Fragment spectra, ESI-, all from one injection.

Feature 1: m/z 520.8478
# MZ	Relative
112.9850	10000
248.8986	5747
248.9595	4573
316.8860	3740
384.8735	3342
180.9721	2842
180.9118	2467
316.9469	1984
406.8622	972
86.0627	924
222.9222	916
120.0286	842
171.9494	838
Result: Reads as inorganic or metal-containing ion. Estimated probability 0.80. The spectrum may be mixed. Elutes at 42 s. Collision energy 35.

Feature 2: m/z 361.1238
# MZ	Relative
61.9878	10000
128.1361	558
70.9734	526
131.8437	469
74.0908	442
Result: Ranked ion formulas (unconfirmed): C14H21N2O9- 0.17. Elutes at 38 s. Collision energy 35.

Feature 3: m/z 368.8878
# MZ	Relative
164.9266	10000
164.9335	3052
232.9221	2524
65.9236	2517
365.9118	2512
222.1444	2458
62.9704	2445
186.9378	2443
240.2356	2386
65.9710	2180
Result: Reads as inorganic or metal-containing ion. Estimated probability 0.65. The spectrum may be mixed. Elutes at 39 s. Collision energy 35.

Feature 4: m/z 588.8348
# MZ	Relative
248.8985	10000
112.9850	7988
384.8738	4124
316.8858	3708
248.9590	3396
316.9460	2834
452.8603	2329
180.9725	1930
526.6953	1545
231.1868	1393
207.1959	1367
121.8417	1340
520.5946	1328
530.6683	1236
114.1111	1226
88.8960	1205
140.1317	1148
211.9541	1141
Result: Reads as inorganic or metal-containing ion. Estimated probability 0.80. The spectrum may be mixed. Elutes at 37 s. Collision energy 35.

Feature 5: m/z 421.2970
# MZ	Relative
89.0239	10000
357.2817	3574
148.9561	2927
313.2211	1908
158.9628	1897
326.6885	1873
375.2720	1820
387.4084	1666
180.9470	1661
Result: Precursor loses CH2O2 + H2O to 357.2817. Elutes at 38 s. Collision energy 35.

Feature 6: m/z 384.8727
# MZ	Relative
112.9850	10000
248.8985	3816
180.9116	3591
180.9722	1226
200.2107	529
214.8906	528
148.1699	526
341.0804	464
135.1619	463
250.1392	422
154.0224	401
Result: Reads as inorganic or metal-containing ion. Estimated probability 0.80. The spectrum may be mixed. Elutes at 39 s. Collision energy 35.

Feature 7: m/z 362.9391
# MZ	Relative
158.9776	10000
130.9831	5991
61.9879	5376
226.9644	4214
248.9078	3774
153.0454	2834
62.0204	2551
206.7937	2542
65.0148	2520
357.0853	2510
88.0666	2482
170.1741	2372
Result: Reads as inorganic or metal-containing ion. A better scan would help confirm this. Estimated probability 0.78. Elutes at 41 s. Collision energy 35.

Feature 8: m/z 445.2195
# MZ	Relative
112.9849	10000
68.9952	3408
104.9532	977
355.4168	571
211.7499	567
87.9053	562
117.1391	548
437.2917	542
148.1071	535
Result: Unassigned. The spectrum may be mixed. Elutes at 40 s. Collision energy 35.

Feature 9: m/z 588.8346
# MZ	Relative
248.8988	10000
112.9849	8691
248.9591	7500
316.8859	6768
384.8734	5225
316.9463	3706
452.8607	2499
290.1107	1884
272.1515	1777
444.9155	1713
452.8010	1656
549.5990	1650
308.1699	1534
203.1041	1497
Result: Reads as inorganic or metal-containing ion. Estimated probability 0.80. The spectrum may be mixed. Elutes at 40 s. Collision energy 35.

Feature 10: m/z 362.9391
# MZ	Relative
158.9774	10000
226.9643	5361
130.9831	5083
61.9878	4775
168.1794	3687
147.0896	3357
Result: Reads as inorganic or metal-containing ion. Estimated probability 0.80. Elutes at 37 s. Collision energy 35.

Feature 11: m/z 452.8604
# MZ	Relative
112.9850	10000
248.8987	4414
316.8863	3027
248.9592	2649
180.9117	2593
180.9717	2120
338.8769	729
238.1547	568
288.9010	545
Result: Reads as inorganic or metal-containing ion. Estimated probability 0.80. The spectrum may be mixed. Elutes at 38 s. Collision energy 35.

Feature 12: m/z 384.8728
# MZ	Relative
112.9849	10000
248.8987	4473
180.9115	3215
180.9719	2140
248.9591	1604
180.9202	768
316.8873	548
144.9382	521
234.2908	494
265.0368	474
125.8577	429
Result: Reads as inorganic or metal-containing ion. Estimated probability 0.80. The spectrum may be mixed. Elutes at 42 s. Collision energy 35.

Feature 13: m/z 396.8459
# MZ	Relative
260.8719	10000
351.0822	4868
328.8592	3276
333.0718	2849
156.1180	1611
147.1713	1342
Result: Reads as inorganic or metal-containing ion. Estimated probability 0.80. The spectrum may be mixed. Elutes at 39 s. Collision energy 35.

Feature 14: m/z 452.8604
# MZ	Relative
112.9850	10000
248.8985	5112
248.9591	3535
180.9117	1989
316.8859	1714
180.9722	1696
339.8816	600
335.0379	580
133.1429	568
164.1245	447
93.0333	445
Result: Reads as inorganic or metal-containing ion. Estimated probability 0.80. The spectrum may be mixed. Elutes at 41 s. Collision energy 35.

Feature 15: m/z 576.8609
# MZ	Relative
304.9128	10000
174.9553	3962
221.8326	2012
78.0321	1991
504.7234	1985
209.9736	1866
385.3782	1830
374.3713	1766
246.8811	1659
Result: Reads as inorganic or metal-containing ion. Estimated probability 0.65. Elutes at 39 s. Collision energy 35.

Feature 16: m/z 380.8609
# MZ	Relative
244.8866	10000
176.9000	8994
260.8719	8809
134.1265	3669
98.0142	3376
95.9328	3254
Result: Reads as inorganic or metal-containing ion. A better scan would help confirm this. Estimated probability 0.78. The spectrum may be mixed. Elutes at 38 s. Collision energy 35.

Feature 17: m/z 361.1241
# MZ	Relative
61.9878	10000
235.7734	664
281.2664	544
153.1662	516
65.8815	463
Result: Ranked ion formulas (unconfirmed): C14H21N2O9- 0.13. Elutes at 42 s. Collision energy 35.

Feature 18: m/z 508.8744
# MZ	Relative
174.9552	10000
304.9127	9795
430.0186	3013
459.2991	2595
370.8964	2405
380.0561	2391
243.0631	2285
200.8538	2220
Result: Reads as inorganic or metal-containing ion. A better scan would help confirm this. Estimated probability 0.78. The spectrum may be mixed. Elutes at 37 s. Collision energy 35.

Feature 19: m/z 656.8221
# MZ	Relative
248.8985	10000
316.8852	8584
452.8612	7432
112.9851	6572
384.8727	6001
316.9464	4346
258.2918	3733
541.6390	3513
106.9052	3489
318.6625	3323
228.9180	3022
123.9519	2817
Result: Reads as inorganic or metal-containing ion. Estimated probability 0.80. Elutes at 38 s. Collision energy 35.

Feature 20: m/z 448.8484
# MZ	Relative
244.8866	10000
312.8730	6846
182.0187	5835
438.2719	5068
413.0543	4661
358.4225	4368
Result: Reads as inorganic or metal-containing ion. A better scan would help confirm this. Estimated probability 0.78. The spectrum may be mixed. Elutes at 40 s. Collision energy 35.

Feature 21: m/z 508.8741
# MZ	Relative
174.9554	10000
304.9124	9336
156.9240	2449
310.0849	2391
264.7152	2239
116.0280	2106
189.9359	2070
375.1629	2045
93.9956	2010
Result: Reads as inorganic or metal-containing ion. Estimated probability 0.65. The spectrum may be mixed. Elutes at 42 s. Collision energy 35.

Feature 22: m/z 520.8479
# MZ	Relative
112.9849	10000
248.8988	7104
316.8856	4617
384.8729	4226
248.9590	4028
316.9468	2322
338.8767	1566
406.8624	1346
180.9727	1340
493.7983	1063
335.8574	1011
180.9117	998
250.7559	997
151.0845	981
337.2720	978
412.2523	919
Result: Reads as inorganic or metal-containing ion. Estimated probability 0.80. The spectrum may be mixed. Elutes at 39 s. Collision energy 35.

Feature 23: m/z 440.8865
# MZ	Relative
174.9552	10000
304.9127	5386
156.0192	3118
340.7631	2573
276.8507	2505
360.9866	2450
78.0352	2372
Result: Reads as inorganic or metal-containing ion. Estimated probability 0.65. Elutes at 42 s. Collision energy 35.

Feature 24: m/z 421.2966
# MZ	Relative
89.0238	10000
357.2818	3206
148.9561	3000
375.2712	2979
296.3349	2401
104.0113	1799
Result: Precursor loses CH2O2 + H2O to 357.2818. Elutes at 41 s. Collision energy 35.

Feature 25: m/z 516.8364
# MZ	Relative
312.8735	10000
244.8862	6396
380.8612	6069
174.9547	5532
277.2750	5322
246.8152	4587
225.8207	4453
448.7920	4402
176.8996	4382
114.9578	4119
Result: Reads as inorganic or metal-containing ion. Estimated probability 0.65. The spectrum may be mixed. Elutes at 42 s. Collision energy 35.

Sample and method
Organism: Homo sapiens
MS platform: Obitrap ID-X Tribrid
Study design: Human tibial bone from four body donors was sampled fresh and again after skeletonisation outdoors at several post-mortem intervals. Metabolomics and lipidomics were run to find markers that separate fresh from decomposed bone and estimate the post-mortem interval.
Decomposition stage: Skeletonised
Method: HILIC, negative ESI, metabolomics
Material: tibial bone
Time: 872 days post-mortem
Clinical group: deceased body donor
Project: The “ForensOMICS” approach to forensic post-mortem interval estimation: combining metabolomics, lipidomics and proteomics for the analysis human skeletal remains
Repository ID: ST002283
